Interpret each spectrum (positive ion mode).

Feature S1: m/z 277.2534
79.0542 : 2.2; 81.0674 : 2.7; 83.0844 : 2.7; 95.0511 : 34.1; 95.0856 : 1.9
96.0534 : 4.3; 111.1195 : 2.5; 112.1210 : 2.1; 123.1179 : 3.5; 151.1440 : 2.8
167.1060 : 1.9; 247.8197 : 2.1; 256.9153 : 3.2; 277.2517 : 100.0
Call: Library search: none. No formula scored well. Small ions: 123.1179 C9H15+, 95.0856 C7H11+, 79.0542 C6H7+. It comes off at 443 s.

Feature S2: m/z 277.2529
81.0319 : 3.6; 81.0706 : 4.6 "C6H9+"; 83.0483 : 4.1; 95.0499 : 52.3 "C6H7O+"; 95.0880 : 2.9
109.1031 : 2.6; 114.0974 : 3.3; 133.0998 : 2.4; 135.0422 : 2.5; 148.0875 : 2.9
173.0518 : 3.7; 212.0965 : 2.4; 218.9678 : 2.8; 240.8952 : 2.4; 261.2219 : 2.3 "C18H29O+ (loss of CH4)"
275.2750 : 2.9; 277.2533 : 100.0 "C19H33O+ precursor"
Call: Likely formula C19H32O ([M+H]+, ion C19H33O+). This scan alone may not settle the call. It comes off at 444 s.
Candidates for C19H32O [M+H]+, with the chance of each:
3-tridecylphenol, CCCCCCCCCCCCCc1cccc(O)c1 0.25
2-[(E)-pentadec-1-enyl]furan, CCCCCCCCCCCCCC=Cc1ccco1 0.04
something else 0.71

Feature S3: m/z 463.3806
95.0849 : 11.3; 121.1012 : 6.9 "C9H13+"; 147.0699 : 7.7; 149.0939 : 14.8; 163.1124 : 13.9 "C11H15O+"
165.0920 : 71.2 "C10H13O2+"; 175.0798 : 7.1; 177.0954 : 13.3; 189.1289 : 15.0 "C13H17O+"; 203.1059 : 9.3
205.1177 : 18.8; 231.1430 : 7.7; 255.2258 : 12.4; 282.2852 : 9.5; 283.2629 : 9.7 "C18H35O2+"
357.2915 : 8.9; 399.3214 : 11.9; 409.3574 : 8.4; 427.3566 : 100.0 "C29H47O2+ (loss of 2 H2O)"; 428.3642 : 14.8
445.3682 : 8.4 "C29H49O3+ (loss of H2O)"; 461.3651 : 8.2
Call: Ion formula C29H51O4+; adduct and structure open. This scan alone may not settle the call. It comes off at 449 s.

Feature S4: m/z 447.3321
99.0732 : 3.2; 152.1104 : 3.2; 163.0942 : 7.8; 165.0916 : 8.2 "C10H13O2+"; 166.0972 : 3.2
179.1416 : 3.0; 203.1464 : 4.7; 209.1005 : 5.3; 238.9370 : 3.3; 239.2325 : 3.5
252.7616 : 3.3; 255.2490 : 3.5; 276.1985 : 4.3; 283.2643 : 100.0 "C18H35O2+"; 284.2703 : 14.2
332.3252 : 3.1; 359.2971 : 3.9; 364.3124 : 3.3; 387.2932 : 3.4; 427.3551 : 10.1
431.3521 : 4.1; 445.2375 : 6.1
Call: Ion formula probably C24H47O7+. It comes off at 450 s.
Candidates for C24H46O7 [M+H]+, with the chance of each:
CCCCCCCCCCCCCCCC(=O)OCCOCC(O)C1OCC(O)C1O 0.13
2-[2-[2-(2-hexadecanoyloxyethoxy)ethoxy]ethoxy]acetic acid, CCCCCCCCCCCCCCCC(=O)OCCOCCOCCOCC(=O)O 0.09
something else 0.78

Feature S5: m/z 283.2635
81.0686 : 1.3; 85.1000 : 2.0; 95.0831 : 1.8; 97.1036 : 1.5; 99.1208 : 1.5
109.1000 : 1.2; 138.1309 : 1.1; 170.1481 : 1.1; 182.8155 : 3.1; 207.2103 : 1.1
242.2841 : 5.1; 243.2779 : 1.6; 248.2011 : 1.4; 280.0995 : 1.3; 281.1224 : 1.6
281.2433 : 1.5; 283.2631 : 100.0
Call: Ion formula probably C18H35O2+. It comes off at 451 s.

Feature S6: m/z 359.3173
81.0710 : 54.2 "C6H9+"; 83.0863 : 39.8 "C6H11+"; 85.0995 : 17.5; 95.0864 : 100.0 "C7H11+"; 97.1023 : 68.5 "C7H13+"
103.0402 : 9.7 "C4H7O3+"; 109.1022 : 71.3 "C8H13+"; 111.1179 : 44.0 "C8H15+"; 123.1184 : 51.8; 124.1192 : 10.4
137.1334 : 18.7 "C10H17+"; 151.1481 : 17.8 "C11H19+"; 165.1633 : 17.5; 167.1783 : 8.1; 207.2094 : 12.7
263.2705 : 21.3; 281.2847 : 61.1 "C19H37O+ (loss of C2H6O3)"; 282.2859 : 9.2; 299.2942 : 11.3 "C19H39O2+ (loss of C2H4O2)"; 323.2975 : 33.3
324.2979 : 12.4; 341.3027 : 27.9
Call: Ion formula C21H43O4+; adduct and structure open. This scan alone may not settle the call. It comes off at 453 s.

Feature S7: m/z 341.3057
81.0684 : 17.4; 83.0867 : 36.6 "C6H11+"; 85.0999 : 6.8; 95.0862 : 100.0 "C7H11+"; 96.0876 : 7.8
97.0632 : 8.3; 97.1021 : 39.7 "C7H13+"; 98.1071 : 8.3; 99.0827 : 6.8; 109.1025 : 35.3 "C8H13+"
111.1192 : 28.3; 123.1166 : 28.1 "C9H15+"; 137.1341 : 14.3; 154.1318 : 6.8; 193.1934 : 6.8
213.1330 : 6.8; 235.7730 : 8.3; 256.0797 : 7.5; 263.2652 : 8.1; 281.2834 : 8.8
339.1935 : 8.1; 339.2726 : 12.7
Call: Ion formula C21H41O3+; adduct and structure open. This scan alone may not settle the call. It comes off at 455 s.

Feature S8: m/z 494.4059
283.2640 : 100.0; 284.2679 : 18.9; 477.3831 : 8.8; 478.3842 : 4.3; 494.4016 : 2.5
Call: Ion formula C26H56NO7+; adduct and structure open. Much of the strong signal is not assigned to this ion. It comes off at 455 s.

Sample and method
Sample origin: Homo sapiens
Acquired on: maXis impact HD
Study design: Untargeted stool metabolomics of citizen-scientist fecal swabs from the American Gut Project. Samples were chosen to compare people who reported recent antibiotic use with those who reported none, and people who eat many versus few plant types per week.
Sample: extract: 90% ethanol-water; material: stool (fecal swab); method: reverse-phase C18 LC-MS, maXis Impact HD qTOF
Data set: American Gut Phase 1 - Metabolomics
